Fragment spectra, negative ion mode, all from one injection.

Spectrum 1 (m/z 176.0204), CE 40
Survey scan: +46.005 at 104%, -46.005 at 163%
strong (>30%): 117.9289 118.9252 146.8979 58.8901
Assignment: Reads as inorganic or metal-containing ion. (p = 0.65). It comes off at 993 s.

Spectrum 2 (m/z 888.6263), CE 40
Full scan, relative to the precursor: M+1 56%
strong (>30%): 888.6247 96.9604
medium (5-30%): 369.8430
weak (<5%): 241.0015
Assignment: Probably SHexCer 42:2;O2, C48H91NO11S, as [M-H]-. (p = 0.81). It comes off at 990 s.
Annotated peaks: 888.6247 = precursor | 96.9604 = HO4S-

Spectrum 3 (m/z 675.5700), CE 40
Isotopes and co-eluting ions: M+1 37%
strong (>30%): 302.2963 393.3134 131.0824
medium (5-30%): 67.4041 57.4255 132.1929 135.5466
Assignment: Ion formula probably C41H75N2O5-. This scan alone may not settle the call. It comes off at 1000 s.

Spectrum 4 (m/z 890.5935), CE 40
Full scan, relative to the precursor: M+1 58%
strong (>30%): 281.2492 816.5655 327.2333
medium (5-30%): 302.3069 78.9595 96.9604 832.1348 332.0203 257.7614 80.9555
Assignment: Ion formula probably C50H85NO10P-. It comes off at 999 s.
Annotated peaks: 327.2333 = C22H31O2- | 302.3069 = C18H40NO2- | 281.2492 = C18H33O2- | 78.9595 = O3P-

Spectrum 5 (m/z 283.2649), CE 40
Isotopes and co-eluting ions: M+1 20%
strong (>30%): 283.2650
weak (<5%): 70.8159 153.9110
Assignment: Ion formula probably C18H35O2-. This scan alone may not settle the call. It comes off at 994 s.

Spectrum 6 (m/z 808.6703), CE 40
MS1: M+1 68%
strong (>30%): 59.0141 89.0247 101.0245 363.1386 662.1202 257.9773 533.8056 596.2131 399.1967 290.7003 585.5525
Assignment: Ion formula probably C48H90NO8-. This scan alone may not settle the call. It comes off at 1001 s.

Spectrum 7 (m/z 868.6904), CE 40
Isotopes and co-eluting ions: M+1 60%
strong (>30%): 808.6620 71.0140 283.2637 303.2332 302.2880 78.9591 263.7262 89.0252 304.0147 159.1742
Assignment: Ion formula probably C50H94NO10-. It comes off at 999 s.

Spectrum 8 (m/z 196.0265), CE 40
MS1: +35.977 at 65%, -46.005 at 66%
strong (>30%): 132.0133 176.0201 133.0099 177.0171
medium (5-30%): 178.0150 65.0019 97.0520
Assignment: Losses from the precursor: H2O to 178.0150, HF to 176.0201. It comes off at 991 s.

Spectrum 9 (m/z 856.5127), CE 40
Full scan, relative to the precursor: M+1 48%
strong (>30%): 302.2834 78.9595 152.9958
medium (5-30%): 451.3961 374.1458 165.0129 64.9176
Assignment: Probably PS 40:6, C46H78NO10P, as [M+Na-2H]-. This ion alone may not settle the call. (p = 0.87). It comes off at 1000 s.
Annotated peaks: 451.3961 = C32H51O- | 302.2834 = C19H37NNa- | 78.9595 = O3P-

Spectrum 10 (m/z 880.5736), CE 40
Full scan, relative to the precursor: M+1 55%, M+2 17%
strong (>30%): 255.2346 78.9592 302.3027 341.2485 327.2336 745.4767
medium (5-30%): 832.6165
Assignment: Ion formula probably C48H83NO11P-. This scan alone may not settle the call. (p = 0.69). It comes off at 996 s.
Annotated peaks: 341.2485 = C23H33O2- | 327.2336 = C22H31O2- | 255.2346 = C16H31O2- | 78.9592 = O3P-

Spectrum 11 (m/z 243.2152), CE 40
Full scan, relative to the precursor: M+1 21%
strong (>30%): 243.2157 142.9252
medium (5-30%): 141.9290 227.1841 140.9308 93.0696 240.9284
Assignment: Ion formula probably C15H29O2-. The selected precursor is its M+2 isotope peak. It comes off at 992 s.

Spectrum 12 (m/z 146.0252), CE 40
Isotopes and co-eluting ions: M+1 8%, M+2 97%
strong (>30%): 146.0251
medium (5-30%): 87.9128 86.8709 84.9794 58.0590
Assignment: Likely formula C8H5NO2 ([M-H]-, ion C8H4NO2-). It comes off at 998 s.

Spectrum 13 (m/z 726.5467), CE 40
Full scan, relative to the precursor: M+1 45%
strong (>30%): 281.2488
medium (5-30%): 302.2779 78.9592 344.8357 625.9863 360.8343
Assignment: Likely formula C41H78NO7P ([M-H]-, ion C41H77NO7P-). This scan alone may not settle the call. (p = 0.75). It comes off at 1002 s.
Annotated peaks: 281.2488 = C18H33O2- | 78.9592 = O3P-

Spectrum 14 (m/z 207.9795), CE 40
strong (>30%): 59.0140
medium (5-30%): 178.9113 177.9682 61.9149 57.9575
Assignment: Unassigned. The spectrum may be mixed. It comes off at 997 s.

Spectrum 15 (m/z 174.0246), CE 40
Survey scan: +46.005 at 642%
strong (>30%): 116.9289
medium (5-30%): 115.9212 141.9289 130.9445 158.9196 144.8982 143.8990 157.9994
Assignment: Reads as inorganic or metal-containing ion. (p = 0.80). It comes off at 996 s.

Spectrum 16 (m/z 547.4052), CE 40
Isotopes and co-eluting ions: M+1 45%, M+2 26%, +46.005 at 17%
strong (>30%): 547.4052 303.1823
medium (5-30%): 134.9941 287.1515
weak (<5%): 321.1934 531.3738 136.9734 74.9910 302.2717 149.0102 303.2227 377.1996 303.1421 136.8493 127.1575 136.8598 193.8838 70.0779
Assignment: Candidate ion formulas, none certain: C30H59O6S- 0.31. It comes off at 995 s.

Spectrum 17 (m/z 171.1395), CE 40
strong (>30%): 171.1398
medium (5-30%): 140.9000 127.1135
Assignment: Ion formula probably C10H19O2-. This scan alone may not settle the call. The spectrum may be mixed. It comes off at 994 s.

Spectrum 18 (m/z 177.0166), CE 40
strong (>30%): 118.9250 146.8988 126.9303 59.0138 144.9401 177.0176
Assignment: Reads as inorganic or metal-containing ion. (p = 0.80) The spectrum may be mixed. It comes off at 990 s.

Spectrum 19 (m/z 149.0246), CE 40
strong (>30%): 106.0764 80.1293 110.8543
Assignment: Ion formula probably C8H5O3-. This scan alone may not settle the call. It comes off at 996 s.

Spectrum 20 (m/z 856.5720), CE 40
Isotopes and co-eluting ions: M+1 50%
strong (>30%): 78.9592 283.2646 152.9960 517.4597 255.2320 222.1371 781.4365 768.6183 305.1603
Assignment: Probably PC 36:4;O, C44H80NO9P, as [M+CH3COO]-. It comes off at 1002 s.

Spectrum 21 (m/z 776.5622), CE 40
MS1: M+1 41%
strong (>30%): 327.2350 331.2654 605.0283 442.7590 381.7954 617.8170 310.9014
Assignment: Probably PE O-40:6, C45H80NO7P, as [M-H]-. Much of the strong signal is not assigned to this ion. It comes off at 989 s.

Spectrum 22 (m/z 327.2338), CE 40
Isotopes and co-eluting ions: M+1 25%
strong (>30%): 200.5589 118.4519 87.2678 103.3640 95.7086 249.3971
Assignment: Ion formula probably C22H31O2-. This scan alone may not settle the call. Much of the strong signal is not assigned to this ion. It comes off at 997 s.

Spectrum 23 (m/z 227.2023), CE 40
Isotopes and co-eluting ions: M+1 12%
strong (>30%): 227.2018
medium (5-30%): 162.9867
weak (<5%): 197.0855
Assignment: Ion formula probably C14H27O2-. This scan alone may not settle the call. It comes off at 993 s.

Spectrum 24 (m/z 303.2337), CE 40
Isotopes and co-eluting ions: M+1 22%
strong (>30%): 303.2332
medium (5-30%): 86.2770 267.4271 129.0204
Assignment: Composition C20H31O2-; not identified further. This scan alone may not settle the call. It comes off at 992 s.

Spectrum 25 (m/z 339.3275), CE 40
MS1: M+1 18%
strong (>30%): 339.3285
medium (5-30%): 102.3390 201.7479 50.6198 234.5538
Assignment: Composition C22H43O2-; not identified further. This scan alone may not settle the call. It comes off at 991 s.

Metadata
Sample origin: Mus musculus
Instrument: Thermo Q Exactive HF hybrid Orbitrap
Material: anterior cingulate cortex
Genotype: FMR1 knockout
Sample metadata: chromatography: Reversed phase; Thermo Hypersil GOLD aQ (100 x 2.1mm,1.9um); treatment: KO; sample source: Anterior Cingulate Cortex
Dataset: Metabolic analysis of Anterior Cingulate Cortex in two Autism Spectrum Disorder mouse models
